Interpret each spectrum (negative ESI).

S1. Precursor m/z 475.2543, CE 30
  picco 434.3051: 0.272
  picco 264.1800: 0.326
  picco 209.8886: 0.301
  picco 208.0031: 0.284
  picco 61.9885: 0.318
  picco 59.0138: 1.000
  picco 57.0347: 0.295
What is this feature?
Tentative composition C23H39O10-. This scan alone may not settle the call. The spectrum may be mixed. Elutes at 12.9 min.

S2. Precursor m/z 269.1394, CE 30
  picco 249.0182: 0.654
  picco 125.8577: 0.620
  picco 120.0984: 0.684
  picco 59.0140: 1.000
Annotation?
Tentative composition C14H21O5-. The spectrum may be mixed. Elutes at 12.9 min.

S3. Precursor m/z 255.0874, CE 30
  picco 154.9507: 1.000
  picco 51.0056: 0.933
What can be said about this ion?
Tentative composition C12H15O6-. This scan alone may not settle the call. The spectrum may be mixed. Elutes at 12.9 min.

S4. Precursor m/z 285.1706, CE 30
  picco 285.1711: 0.467 C15H25O5- (precursor)
  picco 267.1973: 0.429
  picco 260.9160: 0.294
  picco 215.9730: 0.267
  picco 59.0139: 1.000 C2H3O2-
Annotation?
Tentative composition C15H25O5-. Confidence 0.64. The spectrum may be mixed. Elutes at 12.9 min.

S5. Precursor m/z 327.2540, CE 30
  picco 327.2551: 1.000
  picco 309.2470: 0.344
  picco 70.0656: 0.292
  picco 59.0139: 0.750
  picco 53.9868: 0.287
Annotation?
The ion is C19H35O4-. The spectrum may be mixed. Elutes at 12.9 min.

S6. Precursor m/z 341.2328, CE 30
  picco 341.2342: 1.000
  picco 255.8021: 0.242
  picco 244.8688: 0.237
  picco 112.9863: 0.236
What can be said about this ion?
The ion is C19H33O5-. This scan alone may not settle the call. The spectrum may be mixed. Elutes at 12.9 min.

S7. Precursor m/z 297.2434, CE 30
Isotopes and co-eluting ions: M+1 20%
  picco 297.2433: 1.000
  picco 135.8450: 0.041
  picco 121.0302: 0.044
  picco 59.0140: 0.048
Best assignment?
The ion is C18H33O3-. Elutes at 12.9 min.

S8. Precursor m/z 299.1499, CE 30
  picco 299.1493: 0.855 C15H23O6- (precursor)
  picco 219.1846: 0.304
  picco 217.0037: 0.977
  picco 87.0085: 0.491 C3H3O3-
  picco 59.0139: 1.000 C2H3O2-
What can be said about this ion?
The ion is C15H23O6-. This scan alone may not settle the call. Confidence 0.96. The spectrum may be mixed. Elutes at 12.9 min.

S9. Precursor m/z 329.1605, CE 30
  picco 329.1622: 0.770 C16H25O7- (precursor)
  picco 290.1192: 0.204
  picco 143.0721: 0.307 C7H11O3-
  picco 97.0296: 0.186 C5H5O2-
  picco 88.9411: 0.212
  picco 87.0088: 0.426 C3H3O3-
  picco 59.0138: 1.000 C2H3O2-
  picco 57.0346: 0.236 C3H5O-
Best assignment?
Tentative composition C16H25O7-. Confidence 0.69. The spectrum may be mixed. Elutes at 12.9 min.

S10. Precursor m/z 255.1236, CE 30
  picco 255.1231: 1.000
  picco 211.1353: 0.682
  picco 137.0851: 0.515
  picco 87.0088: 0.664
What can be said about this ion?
Tentative composition C13H19O5-. The spectrum may be mixed. Elutes at 12.9 min.

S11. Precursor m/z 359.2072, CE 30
  picco 96.1239: 0.131
  picco 72.0199: 0.104
  picco 59.0137: 1.000 C2H3O2-
  picco 57.0346: 0.112 C3H5O-
What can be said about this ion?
Tentative composition C18H31O7-. Confidence 0.90. The spectrum may be mixed. Elutes at 12.9 min.

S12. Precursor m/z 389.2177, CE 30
  picco 127.8352: 0.061
  picco 87.0091: 0.092 C3H3O3-
  picco 83.0352: 0.060
  picco 61.9880: 0.053
  picco 59.0138: 1.000 C2H3O2-
  picco 50.9742: 0.060
Best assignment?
Tentative composition C19H33O8-. Confidence 0.65. The spectrum may be mixed. Elutes at 12.9 min.

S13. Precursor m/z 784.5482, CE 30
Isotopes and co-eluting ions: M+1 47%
  picco 784.5536: 0.133 C43H79NO9P- (precursor)
  picco 522.3215: 0.046 C25H49NO8P-
  picco 293.7502: 0.037
  picco 279.2329: 1.000 C18H31O2-
Which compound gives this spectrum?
Likely formula C43H80NO9P ([M-H]-, ion C43H79NO9P-). Likely class: Glycerophospholipids. Confidence 0.85. Elutes at 12.9 min.
Structure candidates for C43H80NO9P [M-H]-, most likely first: CCCCCC=CCC=CCCCCCCCC(=O)OCC(COP(=O)(O)OCCNC(=O)CCCCCCCCCCC)OC(=O)CCCCCCC: 0.09; CCCCCC=CCC=CCCCCCCCC(=O)OCC(COP(=O)(O)OCCNC(=O)CCCCCCC)OC(=O)CCCCCCCCCCC: 0.08; CCCCCC=CCC=CCCCCCCCC(=O)OCC(COP(=O)(O)OCCNC(=O)CCCCCCCCC)OC(=O)CCCCCCCCC: 0.08; CCCCCC=CCC=CCCCCCCCC(=O)OCC(COP(=O)(O)OCCNC(=O)CCCCC)OC(=O)CCCCCCCCCCCCC: 0.08; CCCCCC=CCC=CCCCCCCCC(=O)OCC(COP(=O)(O)OCCNC(=O)CCCCCCCCCCCCC)OC(=O)CCCCC: 0.05; none of these: 0.62

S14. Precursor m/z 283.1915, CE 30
  picco 283.1957: 1.000
  picco 239.2000: 0.371
  picco 239.1651: 0.385 C14H23O3-
  picco 201.0247: 0.458
  picco 99.0451: 0.768 C5H7O2-
  picco 83.0503: 0.939 C5H7O-
  picco 59.0139: 0.700 C2H3O2-
Best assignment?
The ion is C16H27O4-. This scan alone may not settle the call. Confidence 0.96. The spectrum may be mixed. Elutes at 12.9 min.

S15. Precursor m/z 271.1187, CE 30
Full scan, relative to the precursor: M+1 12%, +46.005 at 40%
  picco 271.1189: 1.000 C13H19O6- (precursor)
  picco 239.1505: 0.149
  picco 227.1288: 0.175 C12H19O4-
  picco 173.0456: 0.190 C7H9O5-
  picco 154.0968: 0.170
  picco 97.0660: 0.208 C6H9O-
  picco 87.0091: 0.286 C3H3O3-
  picco 73.0298: 0.171 C3H5O2-
  picco 66.0073: 0.159
  picco 59.0138: 0.250 C2H3O2-
  picco 56.9274: 0.162
Best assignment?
Tentative composition C13H19O6-. Confidence 0.65. Elutes at 12.9 min.

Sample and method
Source: Caenorhabditis elegans
Instrument: Thermo Orbitrap ID-X Tribrid
Preparation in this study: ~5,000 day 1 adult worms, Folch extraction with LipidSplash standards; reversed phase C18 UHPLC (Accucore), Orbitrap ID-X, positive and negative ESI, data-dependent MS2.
Run details: time: day 1 adult; method: negative mode lipidomics, C18; medium: NGM plates with OP50, 51 mM NaCl; material: whole worms (day 1 adults); genotype: osm-8(dr170) mutant
Dataset: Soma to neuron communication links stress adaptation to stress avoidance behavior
